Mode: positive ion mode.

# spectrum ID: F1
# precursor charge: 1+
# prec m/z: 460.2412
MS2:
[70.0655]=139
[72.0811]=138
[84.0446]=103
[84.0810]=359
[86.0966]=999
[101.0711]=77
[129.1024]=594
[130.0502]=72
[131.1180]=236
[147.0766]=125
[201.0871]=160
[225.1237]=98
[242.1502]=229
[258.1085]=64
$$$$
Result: Ion C19H34N5O8+, likely [M+H]+ of C19H33N5O8; structure open. Estimated probability 0.89. Eluted at 26 s.
Assigned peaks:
- m/z 70.0655 C4H8N+
- m/z 72.0811 C4H10N+
- m/z 84.0446 C4H6NO+
- m/z 84.0810 C5H10N+
- m/z 86.0966 C5H12N+
- m/z 101.0711 C4H9N2O+
- m/z 130.0502 C5H8NO3+
- m/z 131.1180 C6H15N2O+
- m/z 147.0766 C5H11N2O3+
- m/z 201.0871 C8H13N2O4+
- m/z 225.1237 C11H17N2O3+
- m/z 242.1502 C11H20N3O3+
- m/z 258.1085 C10H16N3O5+

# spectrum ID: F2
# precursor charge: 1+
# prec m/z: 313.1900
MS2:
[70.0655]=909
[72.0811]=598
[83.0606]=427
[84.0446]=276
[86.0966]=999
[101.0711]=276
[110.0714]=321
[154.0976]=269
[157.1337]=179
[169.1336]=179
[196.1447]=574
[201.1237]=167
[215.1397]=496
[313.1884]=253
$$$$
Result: Fragments with one fitting formula: 169.1336 C9H17N2O+, 157.1337 C8H17N2O+, 110.0714 C5H8N3+, 101.0711 C4H9N2O+, 86.0966 C5H12N+, 84.0446 C4H6NO+, 83.0606 C4H7N2+, 72.0811 C4H10N+, 70.0655 C4H8N+. Commonly read as 110.0714 (histidine immonium), 86.0966 (leucine or isoleucine immonium), 84.0446 (glutamate or glutamine fragment), though other structures fit. Tentative formulas, best first: C19H25N2O2+ 0.15. Eluted at 36 s.

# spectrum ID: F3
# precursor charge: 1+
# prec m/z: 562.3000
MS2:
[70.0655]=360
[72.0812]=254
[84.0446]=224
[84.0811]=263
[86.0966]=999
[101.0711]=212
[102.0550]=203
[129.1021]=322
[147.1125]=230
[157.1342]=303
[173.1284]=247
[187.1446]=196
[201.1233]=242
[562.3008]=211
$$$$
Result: Ion C26H40N7O7+, likely [M+H]+ of C26H39N7O7; structure open. Likely class: Polypeptides. Estimated probability 0.90. Eluted at 43 s.
Assigned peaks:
- m/z 70.0655 C4H8N+
- m/z 72.0812 C4H10N+
- m/z 84.0446 C4H6NO+
- m/z 84.0811 C5H10N+
- m/z 86.0966 C5H12N+
- m/z 101.0711 C4H9N2O+
- m/z 102.0550 C4H8NO2+
- m/z 147.1125 C6H15N2O2+
- m/z 157.1342 C8H17N2O+
- m/z 173.1284 C8H17N2O2+
- m/z 187.1446 C9H19N2O2+
- m/z 201.1233 C9H17N2O3+
- m/z 562.3008 C26H40N7O7+ precursor
Chance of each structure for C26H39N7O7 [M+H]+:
- NCCCCC(NC(=O)C1CCCN1C(=O)CNC(=O)C(Cc1ccccc1)NC(=O)C(N)CC(N)=O)C(=O)O (in silico): 0.23
- something else: 0.77

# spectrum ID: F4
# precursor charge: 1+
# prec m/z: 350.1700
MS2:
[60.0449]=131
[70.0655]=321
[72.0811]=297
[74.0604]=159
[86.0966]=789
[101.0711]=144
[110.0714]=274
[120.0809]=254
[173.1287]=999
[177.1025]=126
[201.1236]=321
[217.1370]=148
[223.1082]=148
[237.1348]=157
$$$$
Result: Ion formula probably C17H24N3O5+. This scan alone may not settle the call. Estimated probability 0.55. Eluted at 44 s.
Assigned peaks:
- m/z 60.0449 C2H6NO+
- m/z 70.0655 C4H8N+
- m/z 72.0811 C4H10N+
- m/z 74.0604 C3H8NO+
- m/z 86.0966 C5H12N+
- m/z 101.0711 C4H9N2O+
- m/z 110.0714 C5H8N3+
- m/z 120.0809 C8H10N+
- m/z 173.1287 C8H17N2O2+
- m/z 177.1025 C10H13N2O+
- m/z 201.1236 C9H17N2O3+
- m/z 223.1082 C11H15N2O3+
Chance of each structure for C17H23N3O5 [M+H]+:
- Pro-Tyr-Ala, CC(NC(=O)C(Cc1ccc(O)cc1)NC(=O)C1CCCN1)C(=O)O: 0.35
- something else: 0.65

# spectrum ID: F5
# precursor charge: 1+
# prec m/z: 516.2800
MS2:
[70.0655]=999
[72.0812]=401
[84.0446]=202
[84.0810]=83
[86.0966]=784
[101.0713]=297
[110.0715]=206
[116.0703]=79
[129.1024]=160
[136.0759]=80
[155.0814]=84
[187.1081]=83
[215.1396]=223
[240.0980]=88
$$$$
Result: Fragments with one fitting formula: 136.0759 C8H10NO+, 116.0703 C5H10NO2+, 110.0715 C5H8N3+, 101.0713 C4H9N2O+, 86.0966 C5H12N+, 84.0810 C5H10N+, 84.0446 C4H6NO+, 72.0812 C4H10N+, 70.0655 C4H8N+. Commonly read as 110.0715 (histidine immonium), 86.0966 (leucine or isoleucine immonium), 84.0446 (glutamate or glutamine fragment), though other structures fit. Eluted at 47 s.

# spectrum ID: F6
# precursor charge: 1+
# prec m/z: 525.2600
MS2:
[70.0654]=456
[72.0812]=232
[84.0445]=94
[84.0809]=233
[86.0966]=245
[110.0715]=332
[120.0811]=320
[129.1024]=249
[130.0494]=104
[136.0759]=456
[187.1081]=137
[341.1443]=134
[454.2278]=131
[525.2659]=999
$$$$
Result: Fragments with one fitting formula: 136.0759 C8H10NO+, 130.0494 C5H8NO3+, 120.0811 C8H10N+, 110.0715 C5H8N3+, 86.0966 C5H12N+, 84.0809 C5H10N+, 84.0445 C4H6NO+, 72.0812 C4H10N+, 70.0654 C4H8N+. Commonly read as 136.0759 (tyrosine immonium), 120.0811 (phenylalanine immonium), 110.0715 (histidine immonium), though other structures fit. Eluted at 50 s.

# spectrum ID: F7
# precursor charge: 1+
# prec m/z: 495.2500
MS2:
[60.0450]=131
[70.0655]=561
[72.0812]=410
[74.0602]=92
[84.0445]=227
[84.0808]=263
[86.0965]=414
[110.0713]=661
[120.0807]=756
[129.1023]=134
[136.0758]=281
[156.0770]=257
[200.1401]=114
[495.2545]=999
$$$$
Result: Fragments with one fitting formula: 156.0770 C6H10N3O2+, 136.0758 C8H10NO+, 120.0807 C8H10N+, 110.0713 C5H8N3+, 86.0965 C5H12N+, 84.0808 C5H10N+, 84.0445 C4H6NO+, 74.0602 C3H8NO+, 72.0812 C4H10N+, 70.0655 C4H8N+, 60.0450 C2H6NO+. Commonly read as 136.0758 (tyrosine immonium), 120.0807 (phenylalanine immonium), 110.0713 (histidine immonium), though other structures fit. Eluted at 65 s.

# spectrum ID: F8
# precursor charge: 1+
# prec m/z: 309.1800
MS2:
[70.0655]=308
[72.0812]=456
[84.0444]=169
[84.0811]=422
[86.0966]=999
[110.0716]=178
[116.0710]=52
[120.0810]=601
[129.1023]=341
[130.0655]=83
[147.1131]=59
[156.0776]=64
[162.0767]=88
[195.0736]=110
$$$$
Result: Ion C16H25N2O4+, likely [M+H]+ of C16H24N2O4; structure open. Estimated probability 0.73. Eluted at 70 s.
Assigned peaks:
- m/z 70.0655 C4H8N+
- m/z 72.0812 C4H10N+
- m/z 84.0444 C4H6NO+
- m/z 84.0811 C5H10N+
- m/z 86.0966 C5H12N+
- m/z 116.0710 C5H10NO2+
- m/z 120.0810 C8H10N+
- m/z 130.0655 C9H8N+
- m/z 147.1131 C6H15N2O2+
- m/z 162.0767 C6H12NO4+

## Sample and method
Species: Mus musculus
Mass spectrometer: Q Exactive
Extract: methanol-water (1:1)
Method: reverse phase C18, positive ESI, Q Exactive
Data set: ABX 3D Mouse Plates 1-16
Keywords: 3DMouse
